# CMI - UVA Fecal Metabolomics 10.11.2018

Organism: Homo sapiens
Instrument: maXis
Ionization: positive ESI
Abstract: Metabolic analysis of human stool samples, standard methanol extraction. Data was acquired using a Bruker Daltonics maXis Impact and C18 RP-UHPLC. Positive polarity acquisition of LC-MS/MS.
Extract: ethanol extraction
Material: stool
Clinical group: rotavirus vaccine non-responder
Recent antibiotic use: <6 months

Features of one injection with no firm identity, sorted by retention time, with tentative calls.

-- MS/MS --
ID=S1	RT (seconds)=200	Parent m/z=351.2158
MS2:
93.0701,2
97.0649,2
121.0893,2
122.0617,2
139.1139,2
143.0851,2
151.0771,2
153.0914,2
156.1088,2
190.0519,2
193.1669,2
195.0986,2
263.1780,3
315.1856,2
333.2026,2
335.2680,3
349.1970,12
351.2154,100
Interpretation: Best ion formula, uncertain: C18H32NaO5+. A better scan would help confirm this.

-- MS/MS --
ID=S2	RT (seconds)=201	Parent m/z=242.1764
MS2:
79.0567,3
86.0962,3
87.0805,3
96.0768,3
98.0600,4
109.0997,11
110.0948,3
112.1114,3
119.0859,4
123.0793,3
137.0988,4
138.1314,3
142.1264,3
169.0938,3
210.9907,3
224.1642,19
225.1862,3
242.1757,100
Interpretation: Best ion formula, uncertain: C13H24NO3+.

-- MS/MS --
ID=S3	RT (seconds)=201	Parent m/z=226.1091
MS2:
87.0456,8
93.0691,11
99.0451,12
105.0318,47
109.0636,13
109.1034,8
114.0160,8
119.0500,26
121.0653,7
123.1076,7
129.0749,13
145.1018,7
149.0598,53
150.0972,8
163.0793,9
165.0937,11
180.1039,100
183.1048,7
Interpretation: Best ion formula, uncertain: C11H16NO4+. A better scan would help confirm this.

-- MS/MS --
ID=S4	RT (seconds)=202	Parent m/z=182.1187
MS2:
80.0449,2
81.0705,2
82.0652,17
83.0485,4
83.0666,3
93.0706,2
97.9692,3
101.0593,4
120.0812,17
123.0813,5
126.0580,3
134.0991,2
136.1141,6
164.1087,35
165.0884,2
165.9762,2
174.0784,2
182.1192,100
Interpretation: C10H16NO2+; most likely C10H15NO2 as [M+H]+. No structure assigned.
Candidates for C10H15NO2 [M+H]+, with the chance of each: N-Phenyldiethanolamine, OCCN(CCO)c1ccccc1 0.13; 2-(2-hydroxyethylamino)-1-phenylethanol, OCCNCC(O)c1ccccc1 0.10; Oxilofrine, CNC(C)C(O)c1ccc(O)cc1 0.04; something else 0.73
Annotated peaks: 182.1192 = precursor; 123.0813 = C8H11O+ (loss of C2H5NO); 120.0812 = C8H10N+ (loss of C2H6O2); 101.0593 = C5H9O2+ (loss of C5H7N); 93.0706 = C7H9+ (loss of C3H7NO2); 83.0485 = C5H7O+ (loss of C5H9NO); 82.0652 = C5H8N+ (loss of C5H8O2); 81.0705 = C6H9+ (loss of C4H7NO2)

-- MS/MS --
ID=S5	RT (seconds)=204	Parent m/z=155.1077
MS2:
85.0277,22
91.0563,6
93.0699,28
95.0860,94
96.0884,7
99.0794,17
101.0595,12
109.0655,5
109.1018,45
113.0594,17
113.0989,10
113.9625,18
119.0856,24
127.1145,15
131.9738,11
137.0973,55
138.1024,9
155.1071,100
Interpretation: C9H15O2+; most likely C9H14O2 as [M+H]+. No structure assigned.
Candidates for C9H14O2 [M+H]+, with the chance of each: 5-pent-1-enyloxolan-2-one, CCCC=CC1CCC(=O)O1 0.14; 5-(3-methylbut-1-enyl)oxolan-2-one, CC(C)C=CC1CCC(=O)O1 0.04; something else 0.82
Annotated peaks: 155.1071 = precursor; 137.0973 = C9H13O+ (loss of H2O); 119.0856 = C9H11+ (loss of 2 H2O); 113.0594 = C6H9O2+ (loss of C3H6); 109.1018 = C8H13+ (loss of CH2O2); 109.0655 = C7H9O+ (loss of C2H6O); 101.0595 = C5H9O2+ (loss of C4H6); 95.0860 = C7H11+ (loss of C2H4O2); 93.0699 = C7H9+ (loss of C2H6O2); 85.0277 = C4H5O2+ (loss of C5H10)

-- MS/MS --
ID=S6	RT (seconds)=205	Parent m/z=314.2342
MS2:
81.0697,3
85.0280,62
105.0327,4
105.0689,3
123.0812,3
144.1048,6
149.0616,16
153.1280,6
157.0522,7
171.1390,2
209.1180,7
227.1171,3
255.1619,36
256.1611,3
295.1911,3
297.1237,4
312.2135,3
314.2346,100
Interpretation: Ion formula C17H32NO4+; adduct and structure open. A better scan would help confirm this.

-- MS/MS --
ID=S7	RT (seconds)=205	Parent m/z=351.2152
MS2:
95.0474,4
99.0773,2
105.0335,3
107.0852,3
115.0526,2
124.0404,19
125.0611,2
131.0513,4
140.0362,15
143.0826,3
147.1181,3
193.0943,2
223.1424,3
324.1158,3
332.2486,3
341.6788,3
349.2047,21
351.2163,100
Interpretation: Best ion formula, uncertain: C18H32NaO5+. A better scan would help confirm this.

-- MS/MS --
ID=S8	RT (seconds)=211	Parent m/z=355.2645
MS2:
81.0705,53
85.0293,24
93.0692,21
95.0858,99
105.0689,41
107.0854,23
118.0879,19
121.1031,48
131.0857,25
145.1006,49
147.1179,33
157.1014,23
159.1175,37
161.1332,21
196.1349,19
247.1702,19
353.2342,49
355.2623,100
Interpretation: Ion formula C24H35O2+; adduct and structure open.

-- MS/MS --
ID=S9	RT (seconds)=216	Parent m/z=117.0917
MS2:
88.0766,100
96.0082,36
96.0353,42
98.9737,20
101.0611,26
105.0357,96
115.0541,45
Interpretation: Best ion formula, uncertain: C6H13O2+. Some main peaks are unassigned, so the spectrum may be mixed.

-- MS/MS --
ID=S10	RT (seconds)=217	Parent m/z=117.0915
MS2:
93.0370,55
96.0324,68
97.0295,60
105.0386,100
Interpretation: C6H13O2+; most likely C6H12O2 as [M+H]+. No structure assigned. Some main peaks are unassigned, so the spectrum may be mixed.

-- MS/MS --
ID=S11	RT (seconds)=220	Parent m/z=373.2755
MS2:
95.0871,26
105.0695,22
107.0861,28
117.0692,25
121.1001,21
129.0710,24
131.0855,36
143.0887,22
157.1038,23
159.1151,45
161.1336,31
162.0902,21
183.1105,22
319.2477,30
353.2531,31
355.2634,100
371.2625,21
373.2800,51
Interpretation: Precursor loses H2O to 355.2634. Small ions: 161.1336 C12H17+, 131.0855 C10H11+, 129.0710 C10H9+, 107.0861 C8H11+, 105.0695 C8H9+.

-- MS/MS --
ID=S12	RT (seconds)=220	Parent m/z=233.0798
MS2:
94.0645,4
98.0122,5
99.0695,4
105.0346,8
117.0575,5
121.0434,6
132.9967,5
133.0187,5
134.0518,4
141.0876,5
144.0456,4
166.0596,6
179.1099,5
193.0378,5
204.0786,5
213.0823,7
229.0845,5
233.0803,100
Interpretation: Best ion formula, uncertain: C11H14NaO4+. A better scan would help confirm this.

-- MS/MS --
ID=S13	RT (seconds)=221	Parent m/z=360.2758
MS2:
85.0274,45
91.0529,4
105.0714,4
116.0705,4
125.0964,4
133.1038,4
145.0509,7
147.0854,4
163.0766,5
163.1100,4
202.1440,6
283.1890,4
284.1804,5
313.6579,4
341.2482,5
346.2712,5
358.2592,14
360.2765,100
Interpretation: Best ion formula, uncertain: C19H38NO5+.

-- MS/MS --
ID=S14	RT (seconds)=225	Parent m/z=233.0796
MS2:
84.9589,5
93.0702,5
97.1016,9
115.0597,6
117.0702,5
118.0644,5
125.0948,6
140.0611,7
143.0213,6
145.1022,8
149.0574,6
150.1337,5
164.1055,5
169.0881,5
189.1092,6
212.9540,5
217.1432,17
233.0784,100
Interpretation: Best ion formula, uncertain: C11H14NaO4+. A better scan would help confirm this.

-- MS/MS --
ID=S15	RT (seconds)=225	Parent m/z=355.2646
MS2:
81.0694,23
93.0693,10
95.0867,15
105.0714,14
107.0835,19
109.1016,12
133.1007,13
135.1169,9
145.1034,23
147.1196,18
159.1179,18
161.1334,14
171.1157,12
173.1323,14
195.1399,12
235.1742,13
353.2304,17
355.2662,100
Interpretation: Ion formula C24H35O2+; adduct and structure open.

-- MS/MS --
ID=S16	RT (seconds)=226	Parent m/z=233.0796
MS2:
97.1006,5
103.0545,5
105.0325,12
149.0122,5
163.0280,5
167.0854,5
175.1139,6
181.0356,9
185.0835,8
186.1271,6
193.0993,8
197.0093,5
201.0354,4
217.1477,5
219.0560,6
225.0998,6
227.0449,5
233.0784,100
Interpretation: Best ion formula, uncertain: C11H14NaO4+. A better scan would help confirm this.

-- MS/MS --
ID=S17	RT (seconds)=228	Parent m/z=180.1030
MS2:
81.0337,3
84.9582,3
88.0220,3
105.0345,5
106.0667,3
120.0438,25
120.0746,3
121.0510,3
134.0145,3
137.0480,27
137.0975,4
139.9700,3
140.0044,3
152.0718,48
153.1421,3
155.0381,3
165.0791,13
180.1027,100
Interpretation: C10H14NO2+; most likely C10H13NO2 as [M+H]+. No structure assigned. Class: Benzene and substituted derivatives. A better scan would help confirm this.
Candidates for C10H13NO2 [M+H]+, with the chance of each: ethyl 4-(methylamino)benzoate, CCOC(=O)c1ccc(NC)cc1 0.48; something else 0.52
Annotated peaks: 180.1027 = precursor; 165.0791 = C9H11NO2+•; 152.0718 = C8H10NO2+ (loss of C2H4); 137.0975 = C9H13O+ (loss of HNCO); 137.0480 = C7H7NO2+•; 105.0345 = C7H5O+ (loss of C3H9NO); 81.0337 = C5H5O+ (loss of C5H9NO)

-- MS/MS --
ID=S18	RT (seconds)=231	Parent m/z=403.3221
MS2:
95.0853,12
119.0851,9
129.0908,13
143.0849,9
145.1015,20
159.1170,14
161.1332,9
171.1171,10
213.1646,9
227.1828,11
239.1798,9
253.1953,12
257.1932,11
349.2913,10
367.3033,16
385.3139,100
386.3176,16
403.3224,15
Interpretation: Tentatively CC(CCC(O)CCO)C1CCC2C3C(O)CC4CC(O)CCC4(C)C3CC(O)C12C or a related isomer (C26H46O5, [M+H-2H2O]+). Class: Steroids and steroid derivatives.
Annotated peaks: 403.3224 = precursor; 385.3139 = C26H41O2+ (loss of H2O); 349.2913 = C26H37+ (loss of 3 H2O); 213.1646 = C16H21+ (loss of C10H22O3); 171.1171 = C13H15+; 161.1332 = C12H17+; 159.1170 = C12H15+; 145.1015 = C11H13+; 129.0908 = C7H13O2+; 119.0851 = C9H11+; 95.0853 = C7H11+

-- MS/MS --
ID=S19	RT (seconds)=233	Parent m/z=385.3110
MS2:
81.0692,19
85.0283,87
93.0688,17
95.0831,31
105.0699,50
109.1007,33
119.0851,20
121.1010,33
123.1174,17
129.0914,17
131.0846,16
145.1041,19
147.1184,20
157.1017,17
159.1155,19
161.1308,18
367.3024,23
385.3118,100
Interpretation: Best ion formula, uncertain: C26H41O2+.
Annotated peaks: 385.3118 = precursor; 367.3024 = C26H39O+ (loss of H2O); 157.1017 = C12H13+; 129.0914 = C7H13O2+; 123.1174 = C9H15+; 121.1010 = C9H13+; 119.0851 = C9H11+; 109.1007 = C8H13+; 105.0699 = C8H9+; 85.0283 = C4H5O2+

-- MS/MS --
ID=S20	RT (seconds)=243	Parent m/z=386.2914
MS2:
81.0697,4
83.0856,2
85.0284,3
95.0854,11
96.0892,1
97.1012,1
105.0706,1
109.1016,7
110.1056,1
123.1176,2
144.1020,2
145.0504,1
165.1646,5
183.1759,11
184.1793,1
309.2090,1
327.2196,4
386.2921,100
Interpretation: C21H40NO5+; most likely C21H39NO5 as [M+H]+. No structure assigned.
Annotated peaks: 386.2921 = precursor; 327.2196 = C18H31O5+ (loss of C3H9N); 309.2090 = C18H29O4+ (loss of C3H11NO); 183.1759 = C12H23O+; 165.1646 = C12H21+; 145.0504 = C6H9O4+; 144.1020 = C7H14NO2+; 123.1176 = C9H15+; 109.1016 = C8H13+; 105.0706 = C8H9+; 97.1012 = C7H13+; 95.0854 = C7H11+; 85.0284 = C4H5O2+; 83.0856 = C6H11+; 81.0697 = C6H9+

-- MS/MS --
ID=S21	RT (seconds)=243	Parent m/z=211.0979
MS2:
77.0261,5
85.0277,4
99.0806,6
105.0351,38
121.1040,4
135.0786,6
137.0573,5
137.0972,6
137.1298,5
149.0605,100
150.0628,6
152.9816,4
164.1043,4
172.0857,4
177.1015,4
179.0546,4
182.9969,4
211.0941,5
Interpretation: C11H15O4+; most likely C11H14O4 as [M+H]+. No structure assigned.
Candidates for C11H14O4 [M+H]+, with the chance of each: 2-(2-Hydroxyethoxy)ethyl benzoate, O=C(OCCOCCO)c1ccccc1 0.38; something else 0.62
Annotated peaks: 149.0605 = C9H9O2+ (loss of C2H6O2); 137.0972 = C9H13O+ (loss of C2H2O3); 99.0806 = C6H11O+ (loss of C5H4O3); 85.0277 = C4H5O2+ (loss of C7H10O2)

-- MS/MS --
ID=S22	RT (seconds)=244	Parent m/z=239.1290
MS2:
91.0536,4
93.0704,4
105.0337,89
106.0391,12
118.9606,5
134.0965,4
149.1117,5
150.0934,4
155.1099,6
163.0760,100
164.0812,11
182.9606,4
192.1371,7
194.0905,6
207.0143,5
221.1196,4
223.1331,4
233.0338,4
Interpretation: C13H19O4+; most likely C13H18O4 as [M+H]+. No structure assigned. Class: Benzene and substituted derivatives. A better scan would help confirm this.
Candidates for C13H18O4 [M+H]+, with the chance of each: 1-(2-hydroxypropoxy)propan-2-yl benzoate, CC(O)COCC(C)OC(=O)c1ccccc1 0.30; 3-(3-hydroxypropoxy)propyl benzoate, O=C(OCCCOCCCO)c1ccccc1 0.11; 2-(2-hydroxypropoxy)propyl benzoate, CC(O)COC(C)COC(=O)c1ccccc1 0.05; 1-(1-hydroxypropan-2-yloxy)propan-2-yl benzoate, CC(CO)OCC(C)OC(=O)c1ccccc1 0.05; 2-(1-hydroxypropan-2-yloxy)propyl benzoate, CC(CO)OC(C)COC(=O)c1ccccc1 0.03; something else 0.46
Annotated peaks: 163.0760 = C10H11O2+ (loss of C3H8O2); 105.0337 = C7H5O+ (loss of C6H14O3)

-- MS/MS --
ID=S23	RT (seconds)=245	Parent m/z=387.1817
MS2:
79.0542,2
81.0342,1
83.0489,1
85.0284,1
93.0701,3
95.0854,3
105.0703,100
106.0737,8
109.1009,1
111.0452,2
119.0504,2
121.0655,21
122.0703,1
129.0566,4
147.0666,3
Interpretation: Tentatively Cc1ccc(C2OC3COC(c4ccc(C)cc4)OC3C(C(O)CO)O2)cc1 (C22H26O6, [M+H]+).
Candidates for C22H26O6 [M+H]+, with the chance of each: Cc1ccc(C2OC3COC(c4ccc(C)cc4)OC3C(C(O)CO)O2)cc1 0.51; Cc1ccc(C2OCC(C3OC(c4ccc(C)cc4)OC3C(O)CO)O2)cc1 0.05; Cc1ccc(C2OCC(C(O)C(O)C3COC(c4ccc(C)cc4)O3)O2)cc1 0.04; something else 0.40
Annotated peaks: 121.0655 = C8H9O+; 105.0703 = C8H9+

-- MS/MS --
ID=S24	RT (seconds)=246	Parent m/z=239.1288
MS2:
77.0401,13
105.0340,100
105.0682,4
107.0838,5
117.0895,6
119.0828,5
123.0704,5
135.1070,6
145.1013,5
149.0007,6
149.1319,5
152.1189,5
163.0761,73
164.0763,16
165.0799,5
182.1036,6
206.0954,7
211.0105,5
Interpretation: C13H19O4+; most likely C13H18O4 as [M+H]+. No structure assigned. Class: Benzene and substituted derivatives.
Candidates for C13H18O4 [M+H]+, with the chance of each: 1-(2-hydroxypropoxy)propan-2-yl benzoate, CC(O)COCC(C)OC(=O)c1ccccc1 0.19; 1-(1-hydroxypropan-2-yloxy)propan-2-yl benzoate, CC(CO)OCC(C)OC(=O)c1ccccc1 0.05; 2-(2-hydroxypropoxy)propyl benzoate, CC(O)COC(C)COC(=O)c1ccccc1 0.04; something else 0.72
Annotated peaks: 163.0761 = C10H11O2+ (loss of C3H8O2); 145.1013 = C11H13+ (loss of C2H6O4); 105.0340 = C7H5O+ (loss of C6H14O3)

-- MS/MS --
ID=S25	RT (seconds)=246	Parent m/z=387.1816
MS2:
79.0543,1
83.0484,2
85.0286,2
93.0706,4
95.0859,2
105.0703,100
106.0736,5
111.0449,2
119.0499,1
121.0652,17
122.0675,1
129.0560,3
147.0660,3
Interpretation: Tentatively Cc1ccc(C2OC3COC(c4ccc(C)cc4)OC3C(C(O)CO)O2)cc1 (C22H26O6, [M+H]+).
Candidates for C22H26O6 [M+H]+, with the chance of each: Cc1ccc(C2OC3COC(c4ccc(C)cc4)OC3C(C(O)CO)O2)cc1 0.51; Cc1ccc(C2OCC(C3OC(c4ccc(C)cc4)OC3C(O)CO)O2)cc1 0.05; Cc1ccc(C2OCC(C(O)C(O)C3COC(c4ccc(C)cc4)O3)O2)cc1 0.04; something else 0.40
Annotated peaks: 121.0652 = C8H9O+; 105.0703 = C8H9+; 93.0706 = C7H9+
